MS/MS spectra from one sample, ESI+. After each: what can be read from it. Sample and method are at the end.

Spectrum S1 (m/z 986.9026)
[577.6044,6]  [603.6250,52]  [605.6226,6] [C41H81O2+]  [631.6696,9]
[659.6929,11]  [685.7666,8]  [687.7013,100] [C47H91O2+]  [713.7036,6]
[715.7007,2]  [969.9471,25]
Interpretation: Best ion formula, uncertain: C63H120NO6+. Elutes at 73.2 min.

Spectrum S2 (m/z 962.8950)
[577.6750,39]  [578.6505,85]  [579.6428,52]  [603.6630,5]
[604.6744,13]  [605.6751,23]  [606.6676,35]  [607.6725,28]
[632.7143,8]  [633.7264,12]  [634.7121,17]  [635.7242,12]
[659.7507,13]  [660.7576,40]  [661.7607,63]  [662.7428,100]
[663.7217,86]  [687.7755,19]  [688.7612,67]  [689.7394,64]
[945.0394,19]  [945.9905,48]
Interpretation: Best ion formula, uncertain: C61H118NO6+. The selected precursor is its M+2 isotope peak. Elutes at 73.2 min.

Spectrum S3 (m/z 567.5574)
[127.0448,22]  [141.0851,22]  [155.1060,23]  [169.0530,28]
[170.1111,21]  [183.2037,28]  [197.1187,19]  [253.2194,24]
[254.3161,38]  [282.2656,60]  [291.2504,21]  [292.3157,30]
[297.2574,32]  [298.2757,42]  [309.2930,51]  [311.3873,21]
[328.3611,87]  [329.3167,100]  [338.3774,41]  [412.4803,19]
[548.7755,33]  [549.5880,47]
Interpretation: Best ion formula, uncertain: C39H71N2+. This scan alone may not settle the call. Elutes at 73.2 min.

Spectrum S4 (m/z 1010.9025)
[269.2324,3]  [287.2619,8]  [313.2931,4]  [425.4972,2]
[625.6630,24] [C45H85+]  [627.6813,9]  [653.6944,8] [C47H89+]  [663.7805,27]
[689.7854,100] [C49H101+]  [690.4058,2]  [709.7457,19] [C50H95N+•]  [711.7566,11]
[737.7735,15] [C49H101O3+]  [976.0524,4]  [993.9695,86]
Interpretation: Best ion formula, uncertain: C65H120NO6+. Elutes at 73.2 min.

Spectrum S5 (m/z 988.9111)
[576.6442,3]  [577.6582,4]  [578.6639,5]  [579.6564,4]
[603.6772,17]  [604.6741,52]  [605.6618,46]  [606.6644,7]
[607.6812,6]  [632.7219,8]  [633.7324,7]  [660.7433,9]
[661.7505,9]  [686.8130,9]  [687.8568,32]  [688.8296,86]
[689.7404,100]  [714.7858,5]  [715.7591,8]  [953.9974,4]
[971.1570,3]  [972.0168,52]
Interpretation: Best ion formula, uncertain: C63H120NO6+. The selected precursor is its M+2 isotope peak. Elutes at 73.2 min.

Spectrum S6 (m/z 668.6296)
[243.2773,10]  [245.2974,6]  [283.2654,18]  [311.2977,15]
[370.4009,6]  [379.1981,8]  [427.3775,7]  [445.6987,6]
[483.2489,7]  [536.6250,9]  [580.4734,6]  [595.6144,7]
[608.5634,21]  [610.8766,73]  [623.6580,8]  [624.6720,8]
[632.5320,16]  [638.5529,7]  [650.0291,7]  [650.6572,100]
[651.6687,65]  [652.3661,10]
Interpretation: The ion is C45H82NO2+. This scan alone may not settle the call. Elutes at 73.3 min.

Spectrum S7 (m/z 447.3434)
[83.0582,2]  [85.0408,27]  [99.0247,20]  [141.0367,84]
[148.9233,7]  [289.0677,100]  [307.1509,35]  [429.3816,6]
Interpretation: Best ion formula, uncertain: C28H47O4+. This scan alone may not settle the call. Some main peaks are unassigned, so the spectrum may be mixed. Elutes at 73.3 min.

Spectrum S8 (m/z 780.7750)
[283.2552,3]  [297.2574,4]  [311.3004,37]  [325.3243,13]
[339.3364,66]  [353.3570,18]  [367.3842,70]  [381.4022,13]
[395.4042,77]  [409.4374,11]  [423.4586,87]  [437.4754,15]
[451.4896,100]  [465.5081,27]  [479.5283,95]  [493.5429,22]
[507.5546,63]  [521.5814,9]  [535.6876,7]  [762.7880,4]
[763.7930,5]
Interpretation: Best ion formula, uncertain: C50H102NO4+. This scan alone may not settle the call. Elutes at 73.3 min.

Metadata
Source: Homo sapiens
Instrument: LTQ Orbitrap Velos
Treatment: MERS-CoV delta35 mutant infection
Time: 12 hours
Material: Calu-3 2B4 cells
Method: lipidomics, positive mode
Title: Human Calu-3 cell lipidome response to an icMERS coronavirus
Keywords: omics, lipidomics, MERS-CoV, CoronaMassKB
